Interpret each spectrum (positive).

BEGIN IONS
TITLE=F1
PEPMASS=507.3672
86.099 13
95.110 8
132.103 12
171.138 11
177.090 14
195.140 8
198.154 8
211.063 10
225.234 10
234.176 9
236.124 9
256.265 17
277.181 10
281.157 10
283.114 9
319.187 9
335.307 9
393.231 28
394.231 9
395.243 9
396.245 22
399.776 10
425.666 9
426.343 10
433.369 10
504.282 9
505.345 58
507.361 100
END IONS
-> Mass differences fit C2H2O3 to 433.369. Small ions: 132.103 C6H14NO2+. No confident formula. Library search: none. Retention 614 s.

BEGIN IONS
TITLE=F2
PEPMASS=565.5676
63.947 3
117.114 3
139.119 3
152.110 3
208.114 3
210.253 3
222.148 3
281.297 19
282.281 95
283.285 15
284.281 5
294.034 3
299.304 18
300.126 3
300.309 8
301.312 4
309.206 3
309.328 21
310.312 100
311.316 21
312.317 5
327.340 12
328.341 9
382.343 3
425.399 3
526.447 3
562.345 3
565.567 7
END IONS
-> Likely N-[2-(hexadecanoylamino)ethyl]octadecanamide, CCCCCCCCCCCCCCCCCC(=O)NCCNC(=O)CCCCCCCCCCCCCCC or a close isomer (C36H72N2O2, [M+H]+). Confidence 0.71. Retention 620 s.
Structure candidates for C36H72N2O2 [M+H]+, most likely first: 0.71 N-[2-(hexadecanoylamino)ethyl]octadecanamide, CCCCCCCCCCCCCCCCCC(=O)NCCNC(=O)CCCCCCCCCCCCCCC; 0.29 none of these
Peak assignments: 565.567 C36H73N2O2+ precursor; 327.340 C20H43N2O+; 310.312 C20H40NO+; 309.328 C20H41N2+; 301.312 C19H41O2+; 299.304 C18H39N2O+; 282.281 C18H36NO+; 281.297 C18H37N2+

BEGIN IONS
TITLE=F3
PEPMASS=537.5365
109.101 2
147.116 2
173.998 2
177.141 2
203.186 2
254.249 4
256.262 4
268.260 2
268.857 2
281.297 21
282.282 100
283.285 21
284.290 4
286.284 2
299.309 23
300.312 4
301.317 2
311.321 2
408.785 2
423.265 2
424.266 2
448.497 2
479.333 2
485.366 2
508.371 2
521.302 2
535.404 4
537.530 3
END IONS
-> Tentative composition C34H69N2O2+. This scan alone may not settle the call. Retention 642 s.

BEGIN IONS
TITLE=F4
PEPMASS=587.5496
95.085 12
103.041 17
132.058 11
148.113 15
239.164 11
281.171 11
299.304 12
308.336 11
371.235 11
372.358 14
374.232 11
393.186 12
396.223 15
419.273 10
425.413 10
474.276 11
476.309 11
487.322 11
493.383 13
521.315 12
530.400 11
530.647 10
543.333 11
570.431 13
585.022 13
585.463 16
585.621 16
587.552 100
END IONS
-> The ion is C36H72N2NaO2+. This ion alone may not settle the call. Retention 643 s.

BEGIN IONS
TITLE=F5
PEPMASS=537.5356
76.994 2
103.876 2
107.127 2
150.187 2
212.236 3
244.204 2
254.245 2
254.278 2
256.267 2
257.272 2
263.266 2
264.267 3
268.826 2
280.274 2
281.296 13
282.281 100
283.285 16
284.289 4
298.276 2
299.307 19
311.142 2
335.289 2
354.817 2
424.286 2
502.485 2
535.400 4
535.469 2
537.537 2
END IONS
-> Tentatively N-[2-(hexadecanoylamino)ethyl]hexadecanamide, CCCCCCCCCCCCCCCC(=O)NCCNC(=O)CCCCCCCCCCCCCCC or a related isomer (C34H68N2O2, [M+H]+). Likely class: Fatty Acyls. Confidence 0.64. Retention 645 s.
Structure candidates for C34H68N2O2 [M+H]+, most likely first: 0.64 N-[2-(hexadecanoylamino)ethyl]hexadecanamide, CCCCCCCCCCCCCCCC(=O)NCCNC(=O)CCCCCCCCCCCCCCC; 0.36 none of these
Peak assignments: 537.537 C34H69N2O2+ precursor; 299.307 C18H39N2O+; 282.281 C18H36NO+; 281.296 C18H37N2+

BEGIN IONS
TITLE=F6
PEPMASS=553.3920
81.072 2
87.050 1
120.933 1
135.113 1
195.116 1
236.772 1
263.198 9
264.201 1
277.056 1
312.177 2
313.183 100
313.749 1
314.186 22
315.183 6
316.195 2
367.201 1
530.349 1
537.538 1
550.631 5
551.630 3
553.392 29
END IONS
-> Tentative composition C30H58NaO5S+. Confidence 0.71. Retention 656 s.
Structure candidates for C30H58O5S [M+Na]+, most likely first: 0.37 Didodecyl 3,3'-sulphinylbispropionate, CCCCCCCCCCCCOC(=O)CC[S+]([O-])CCC(=O)OCCCCCCCCCCCC; 0.63 none of these
Peak assignments: 553.392 C30H58NaO5S+ precursor; 263.198 C15H28NaO2+

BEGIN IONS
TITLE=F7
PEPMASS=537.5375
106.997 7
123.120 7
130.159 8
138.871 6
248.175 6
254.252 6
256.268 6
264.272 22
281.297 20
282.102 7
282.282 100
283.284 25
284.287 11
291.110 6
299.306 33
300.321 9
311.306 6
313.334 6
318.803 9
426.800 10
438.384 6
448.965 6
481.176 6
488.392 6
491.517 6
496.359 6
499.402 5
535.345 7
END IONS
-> Ion C34H69N2O2+, likely [M+H]+ of C34H68N2O2; structure open. This scan alone may not settle the call. Confidence 0.78. Retention 657 s.
Structure candidates for C34H68N2O2 [M+H]+, most likely first: 0.27 N-[2-(hexadecanoylamino)ethyl]hexadecanamide, CCCCCCCCCCCCCCCC(=O)NCCNC(=O)CCCCCCCCCCCCCCC; 0.03 2-hexyl-N-[2-(2-hexyldecanoylamino)ethyl]decanamide, CCCCCCCCC(CCCCCC)C(=O)NCCNC(=O)C(CCCCCC)CCCCCCCC; 0.70 none of these
Peak assignments: 311.306 C19H39N2O+; 299.306 C18H39N2O+; 282.282 C18H36NO+; 281.297 C18H37N2+; 130.159 C8H20N+

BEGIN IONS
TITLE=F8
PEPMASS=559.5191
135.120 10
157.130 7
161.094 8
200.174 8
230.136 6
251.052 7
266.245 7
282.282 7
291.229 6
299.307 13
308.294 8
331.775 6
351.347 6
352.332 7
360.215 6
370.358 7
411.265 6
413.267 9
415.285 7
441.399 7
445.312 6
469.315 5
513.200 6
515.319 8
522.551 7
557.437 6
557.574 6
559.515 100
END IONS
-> Tentative composition C34H68N2NaO2+. This ion alone may not settle the call. Retention 664 s.

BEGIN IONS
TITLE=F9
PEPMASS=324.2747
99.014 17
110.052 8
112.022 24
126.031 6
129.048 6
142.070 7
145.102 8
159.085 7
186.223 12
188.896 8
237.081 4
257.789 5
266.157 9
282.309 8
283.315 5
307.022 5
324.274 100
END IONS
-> Ranked ion formulas (unconfirmed): C20H38NS+ 0.15. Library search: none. Retention 675 s.

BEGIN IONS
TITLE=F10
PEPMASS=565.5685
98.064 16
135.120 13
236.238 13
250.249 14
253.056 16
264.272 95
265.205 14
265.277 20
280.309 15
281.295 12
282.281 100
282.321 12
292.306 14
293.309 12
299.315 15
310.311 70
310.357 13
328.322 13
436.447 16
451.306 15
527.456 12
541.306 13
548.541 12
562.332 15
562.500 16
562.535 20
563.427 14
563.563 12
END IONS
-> Tentative composition C36H73N2O2+. Much of the strong signal is not assigned to this ion. Retention 691 s.

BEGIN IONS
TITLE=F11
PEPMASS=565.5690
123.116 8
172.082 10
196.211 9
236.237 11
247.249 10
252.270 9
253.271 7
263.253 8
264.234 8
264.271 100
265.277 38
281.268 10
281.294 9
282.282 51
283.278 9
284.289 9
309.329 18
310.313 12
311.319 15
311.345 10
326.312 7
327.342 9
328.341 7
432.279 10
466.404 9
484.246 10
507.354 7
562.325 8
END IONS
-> Tentative composition C36H73N2O2+. This scan alone may not settle the call. Much of the strong signal is not assigned to this ion. Retention 694 s.

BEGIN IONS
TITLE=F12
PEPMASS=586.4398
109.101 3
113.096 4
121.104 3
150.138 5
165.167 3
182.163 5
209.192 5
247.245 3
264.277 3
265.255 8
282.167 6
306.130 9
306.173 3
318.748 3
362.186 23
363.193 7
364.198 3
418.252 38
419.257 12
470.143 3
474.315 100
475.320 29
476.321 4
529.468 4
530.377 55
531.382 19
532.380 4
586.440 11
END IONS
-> Ion C36H61NO3P+, likely [M+H]+ of C36H60NO3P; structure open. Likely class: Benzene and substituted derivatives. Confidence 0.80. Retention 707 s.
Structure candidates for C36H60NO3P [M+H]+, most likely first: 0.11 CCCCN(CCCC)P(=O)(Oc1ccc(C(C)(C)C)cc1C(C)(C)C)Oc1ccc(C(C)(C)C)cc1C(C)(C)C (in silico); 0.03 CC(C)(C)c1cc(C(C)(C)C)c(OP(N)(=O)Oc2c(C(C)(C)C)cc(C(C)(C)C)cc2C(C)(C)C)c(C(C)(C)C)c1 (in silico); 0.86 none of these
Peak assignments: 586.440 C36H61NO3P+ precursor; 530.377 C32H53NO3P+; 474.315 C28H45NO3P+; 418.252 C24H37NO3P+; 362.186 C20H29NO3P+

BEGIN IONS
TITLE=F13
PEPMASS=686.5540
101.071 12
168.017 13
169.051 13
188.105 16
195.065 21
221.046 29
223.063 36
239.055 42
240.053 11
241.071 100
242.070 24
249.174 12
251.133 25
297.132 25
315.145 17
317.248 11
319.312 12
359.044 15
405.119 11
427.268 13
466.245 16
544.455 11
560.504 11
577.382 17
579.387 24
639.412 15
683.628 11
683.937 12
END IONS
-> Tentative composition C39H76NO8+. This scan alone may not settle the call. Confidence 0.76. Retention 738 s.
Peak assignments: 560.504 C36H66NO3+; 544.455 C31H62NO6+; 317.248 C21H33O2+; 315.145 C15H23O7+; 297.132 C15H21O6+; 241.071 C11H13O6+; 239.055 C11H11O6+; 221.046 C11H9O5+; 195.065 C10H11O4+; 169.051 C8H9O4+

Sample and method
Organism listed for the study: Homo sapiens
Instrument: maXis
Preparation in this study: Isolates cultured in artificial sputum medium in multiwell plates, extracted and analysed by LC-MS/MS on a maXis qTOF.
This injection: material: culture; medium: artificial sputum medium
Title: CF Strains ASM Media
Repository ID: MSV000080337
